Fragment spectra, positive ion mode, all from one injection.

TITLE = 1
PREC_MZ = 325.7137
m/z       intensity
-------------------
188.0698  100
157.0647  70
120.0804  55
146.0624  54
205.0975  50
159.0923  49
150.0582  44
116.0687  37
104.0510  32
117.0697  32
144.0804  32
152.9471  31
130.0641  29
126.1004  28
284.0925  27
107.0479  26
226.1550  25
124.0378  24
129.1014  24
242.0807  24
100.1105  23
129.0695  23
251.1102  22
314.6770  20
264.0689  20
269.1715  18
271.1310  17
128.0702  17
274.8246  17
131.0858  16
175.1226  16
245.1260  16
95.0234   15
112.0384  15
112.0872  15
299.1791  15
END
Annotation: By mass alone: 116.0687 C5H10NO2+, 100.1105 C6H14N+. No formula scored well. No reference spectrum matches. RT 268 s.

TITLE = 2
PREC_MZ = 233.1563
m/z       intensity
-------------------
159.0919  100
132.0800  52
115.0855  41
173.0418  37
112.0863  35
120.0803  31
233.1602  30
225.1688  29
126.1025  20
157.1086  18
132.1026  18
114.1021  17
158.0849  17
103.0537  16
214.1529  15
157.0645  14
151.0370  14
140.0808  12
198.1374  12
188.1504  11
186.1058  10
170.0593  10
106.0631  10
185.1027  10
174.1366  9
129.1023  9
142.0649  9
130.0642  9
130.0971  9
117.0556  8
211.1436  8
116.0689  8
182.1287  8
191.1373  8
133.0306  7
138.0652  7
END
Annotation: By mass alone: 116.0689 C5H10NO2+. No formula scored well. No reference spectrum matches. RT 272 s.

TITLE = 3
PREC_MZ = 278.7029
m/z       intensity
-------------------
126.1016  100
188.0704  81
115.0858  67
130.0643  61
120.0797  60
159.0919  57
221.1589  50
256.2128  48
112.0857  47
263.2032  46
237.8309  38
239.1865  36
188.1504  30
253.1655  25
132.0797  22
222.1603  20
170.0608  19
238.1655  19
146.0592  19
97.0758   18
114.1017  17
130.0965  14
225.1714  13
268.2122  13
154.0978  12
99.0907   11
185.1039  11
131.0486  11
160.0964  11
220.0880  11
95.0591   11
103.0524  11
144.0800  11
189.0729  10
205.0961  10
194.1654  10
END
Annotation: No formula scored well. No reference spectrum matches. RT 272 s.

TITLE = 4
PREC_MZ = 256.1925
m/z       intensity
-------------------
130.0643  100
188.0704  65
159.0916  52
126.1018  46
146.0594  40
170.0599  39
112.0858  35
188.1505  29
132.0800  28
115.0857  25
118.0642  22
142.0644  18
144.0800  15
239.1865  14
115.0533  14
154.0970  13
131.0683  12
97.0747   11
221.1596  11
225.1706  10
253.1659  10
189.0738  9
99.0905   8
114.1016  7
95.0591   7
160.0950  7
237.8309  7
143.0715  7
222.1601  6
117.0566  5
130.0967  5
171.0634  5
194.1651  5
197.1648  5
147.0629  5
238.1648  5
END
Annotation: No formula scored well. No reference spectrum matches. RT 274 s.

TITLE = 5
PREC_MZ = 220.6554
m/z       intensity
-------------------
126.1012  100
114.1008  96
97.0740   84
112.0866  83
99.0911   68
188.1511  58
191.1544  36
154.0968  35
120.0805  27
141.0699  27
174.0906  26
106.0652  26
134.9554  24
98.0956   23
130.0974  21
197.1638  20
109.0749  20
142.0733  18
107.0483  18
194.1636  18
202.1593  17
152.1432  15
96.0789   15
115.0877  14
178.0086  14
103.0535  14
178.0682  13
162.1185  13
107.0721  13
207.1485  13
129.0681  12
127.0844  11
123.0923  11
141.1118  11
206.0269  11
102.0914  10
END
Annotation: No formula scored well. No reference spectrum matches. RT 281 s.

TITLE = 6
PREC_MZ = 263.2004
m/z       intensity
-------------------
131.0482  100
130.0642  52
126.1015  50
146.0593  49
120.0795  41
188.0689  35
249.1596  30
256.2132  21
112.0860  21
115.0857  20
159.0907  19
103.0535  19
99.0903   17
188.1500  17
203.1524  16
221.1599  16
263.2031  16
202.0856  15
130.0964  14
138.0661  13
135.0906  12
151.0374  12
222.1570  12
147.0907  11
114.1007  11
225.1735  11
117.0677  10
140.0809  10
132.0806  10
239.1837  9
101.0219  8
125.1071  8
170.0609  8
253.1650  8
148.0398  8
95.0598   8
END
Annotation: By mass alone: 99.0903 C5H11N2+. No formula scored well. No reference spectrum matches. RT 282 s.

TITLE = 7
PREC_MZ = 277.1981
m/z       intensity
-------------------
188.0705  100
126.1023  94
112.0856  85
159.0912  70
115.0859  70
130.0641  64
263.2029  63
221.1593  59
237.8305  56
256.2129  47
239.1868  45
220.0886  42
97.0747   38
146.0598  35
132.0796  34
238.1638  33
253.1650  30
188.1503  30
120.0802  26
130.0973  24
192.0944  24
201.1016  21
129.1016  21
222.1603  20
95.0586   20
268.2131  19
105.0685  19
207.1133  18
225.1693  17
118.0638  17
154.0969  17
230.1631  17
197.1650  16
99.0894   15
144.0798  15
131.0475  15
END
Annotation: By mass alone: 115.0859 C5H11N2O+, 99.0894 C5H11N2+. No formula scored well. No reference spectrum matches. RT 284 s.

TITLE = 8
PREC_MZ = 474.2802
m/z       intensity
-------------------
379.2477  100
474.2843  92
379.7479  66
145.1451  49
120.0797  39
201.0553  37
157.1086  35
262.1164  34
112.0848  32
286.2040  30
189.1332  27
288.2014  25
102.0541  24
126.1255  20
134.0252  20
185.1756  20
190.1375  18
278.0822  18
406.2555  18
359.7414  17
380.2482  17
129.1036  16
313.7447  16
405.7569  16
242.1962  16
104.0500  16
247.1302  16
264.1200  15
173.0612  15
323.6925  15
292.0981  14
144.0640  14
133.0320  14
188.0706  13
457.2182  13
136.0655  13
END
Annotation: By mass alone: 145.1451 C6H17N4+, 126.1255 C8H16N+, 102.0541 C4H8NO2+. No formula scored well. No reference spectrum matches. RT 285 s.

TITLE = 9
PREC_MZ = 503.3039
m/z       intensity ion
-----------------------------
133.0848  100       C6H13O3+
177.1124  25        C8H17O4+
379.2471  10
134.0891  7
131.0697  6         C6H11O3+
183.1492  5
379.7449  5
136.0616  5
406.2524  4
221.1391  4         C10H21O5+
503.3092  4         C22H47O12+ (precursor)
175.0955  4
406.7482  3
211.1423  3
188.0696  3
400.7483  3
178.1155  3
400.2481  3
116.0688  2
286.2063  2
126.1008  2
442.7764  2
END
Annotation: [M+H]+ of C22H46O12, probably undecaethylene glycol, OCCOCCOCCOCCOCCOCCOCCOCCOCCOCCOCCO. Likely class: Organooxygen compounds. A better scan would help confirm this. Estimated probability 0.78. RT 288 s.
Ranked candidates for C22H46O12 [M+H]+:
undecaethylene glycol, OCCOCCOCCOCCOCCOCCOCCOCCOCCOCCOCCO, p=78%
something else, p=22%

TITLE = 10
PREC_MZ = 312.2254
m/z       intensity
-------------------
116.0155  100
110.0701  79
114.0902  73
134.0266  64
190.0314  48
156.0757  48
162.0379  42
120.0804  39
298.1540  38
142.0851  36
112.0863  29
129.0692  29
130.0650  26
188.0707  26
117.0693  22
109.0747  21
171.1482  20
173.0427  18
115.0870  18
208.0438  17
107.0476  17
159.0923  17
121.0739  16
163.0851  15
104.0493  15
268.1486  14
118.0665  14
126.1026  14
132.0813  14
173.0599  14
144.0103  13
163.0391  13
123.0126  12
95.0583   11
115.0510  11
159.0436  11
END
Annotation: By mass alone: 115.0870 C5H11N2O+. No formula scored well. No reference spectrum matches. RT 293 s.

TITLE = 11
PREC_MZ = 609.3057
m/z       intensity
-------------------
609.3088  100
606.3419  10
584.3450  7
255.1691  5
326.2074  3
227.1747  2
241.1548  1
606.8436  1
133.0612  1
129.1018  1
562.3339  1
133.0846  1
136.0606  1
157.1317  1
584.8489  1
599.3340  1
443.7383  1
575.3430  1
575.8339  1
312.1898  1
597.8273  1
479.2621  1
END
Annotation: Tentative composition C26H50NaO14+. This ion alone may not settle the call. RT 293 s.

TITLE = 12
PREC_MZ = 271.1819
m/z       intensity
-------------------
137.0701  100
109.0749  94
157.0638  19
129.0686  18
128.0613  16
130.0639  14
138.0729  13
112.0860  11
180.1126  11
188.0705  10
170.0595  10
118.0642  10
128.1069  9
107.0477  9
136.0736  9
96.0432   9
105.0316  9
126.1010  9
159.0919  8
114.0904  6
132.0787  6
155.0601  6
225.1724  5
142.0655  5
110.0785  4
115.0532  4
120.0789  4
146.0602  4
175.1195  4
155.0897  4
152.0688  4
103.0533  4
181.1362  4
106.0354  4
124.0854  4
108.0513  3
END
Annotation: Ranked ion formulas (unconfirmed): C17H23N2O+ 0.64; C14H27N2OS+ 0.26. The first would be C17H22N2O as [M+H]+. If C17H23N2O+: fragment formulas: 170.0595 C11H8NO+, 159.0919 C10H11N2+, 157.0638 C11H9O+, 155.0601 C10H7N2+, 146.0602 C9H8NO+, 142.0655 C10H8N+, 137.0701 C7H9N2O+, 136.0736 C8H10NO+, 132.0787 C9H10N+, 130.0639 C9H8N+, 129.0686 C10H9+, 128.1069 C7H14NO+, 120.0789 C8H10N+, 118.0642 C8H8N+, 115.0532 C9H7+, 114.0904 C6H12NO+, 109.0749 C6H9N2+, 107.0477 C7H7O+, 105.0316 C7H5O+, 96.0432 C5H6NO+. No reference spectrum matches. RT 295 s.

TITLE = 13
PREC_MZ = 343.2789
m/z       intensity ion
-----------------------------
343.2816  100       C16H35N6O2+ (precursor)
177.0554  79
285.0763  52
130.0652  40        C9H8N+
213.1686  39        C10H21N4O+
185.1634  30        C10H21N2O+
261.0759  29
114.1009  27        C5H12N3+
114.0898  24        C6H12NO+
149.0595  22        C9H9O2+
241.0834  22
235.0963  22
230.1967  21        C10H24N5O+
213.0908  21
267.0622  19
157.0649  19        C11H9O+
97.0753   18        C5H9N2+
217.0826  18
129.0689  17        C10H9+
178.0593  15
107.0470  15
159.0918  14        C10H11N2+
188.0706  13        C11H10NO2+
134.9559  13
173.0399  13
326.2550  13        C16H32N5O2+ (NH3 lost)
126.1007  13        C6H12N3+
150.0639  12
131.1267  12        C5H15N4+
175.0778  12
142.0946  12
189.1288  12
111.0075  11
134.0257  11
153.0176  11
170.0582  11        C11H8NO+
END
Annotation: Tentative composition C16H35N6O2+. A better scan would help confirm this. Estimated probability 0.79. RT 297 s.

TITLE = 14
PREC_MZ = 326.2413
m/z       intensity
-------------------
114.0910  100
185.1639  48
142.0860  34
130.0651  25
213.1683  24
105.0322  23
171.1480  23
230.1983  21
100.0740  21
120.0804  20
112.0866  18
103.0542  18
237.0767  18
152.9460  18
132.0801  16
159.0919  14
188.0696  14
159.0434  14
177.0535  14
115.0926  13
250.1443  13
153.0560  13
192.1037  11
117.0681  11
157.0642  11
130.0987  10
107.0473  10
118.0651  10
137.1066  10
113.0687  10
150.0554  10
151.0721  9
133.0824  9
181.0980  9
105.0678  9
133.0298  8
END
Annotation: Ranked ion formulas (unconfirmed): C17H32N3O3+ 0.18. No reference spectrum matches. RT 297 s.

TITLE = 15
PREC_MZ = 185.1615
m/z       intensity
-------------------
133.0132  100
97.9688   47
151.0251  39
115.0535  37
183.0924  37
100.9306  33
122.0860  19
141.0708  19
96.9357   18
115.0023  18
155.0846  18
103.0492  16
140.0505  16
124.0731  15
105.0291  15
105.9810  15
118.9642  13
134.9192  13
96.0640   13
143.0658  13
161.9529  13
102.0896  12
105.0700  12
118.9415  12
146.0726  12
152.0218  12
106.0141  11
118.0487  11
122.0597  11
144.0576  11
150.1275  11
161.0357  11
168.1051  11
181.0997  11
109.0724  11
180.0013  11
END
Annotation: No formula scored well. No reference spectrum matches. RT 299 s.

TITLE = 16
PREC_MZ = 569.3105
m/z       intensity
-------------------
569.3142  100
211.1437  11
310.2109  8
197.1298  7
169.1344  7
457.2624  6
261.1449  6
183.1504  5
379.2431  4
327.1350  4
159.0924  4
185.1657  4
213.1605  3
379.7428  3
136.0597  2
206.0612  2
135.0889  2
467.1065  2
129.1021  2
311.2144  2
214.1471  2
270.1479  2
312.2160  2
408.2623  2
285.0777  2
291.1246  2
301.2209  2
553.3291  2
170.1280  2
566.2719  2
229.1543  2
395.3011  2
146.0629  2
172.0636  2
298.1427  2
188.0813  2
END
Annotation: By mass alone: 169.1344 C9H17N2O+. No formula scored well. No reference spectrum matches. RT 300 s.

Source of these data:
Source: Photorhabdus or Xenorhabdus
Acquired on: impact
Preparation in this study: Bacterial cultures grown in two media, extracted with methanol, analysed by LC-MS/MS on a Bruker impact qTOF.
Material: bacterial culture extract
Method: Bruker impact qTOF LC-MS/MS
Extract: methanol
Data set: PhotoXeno Thai screen
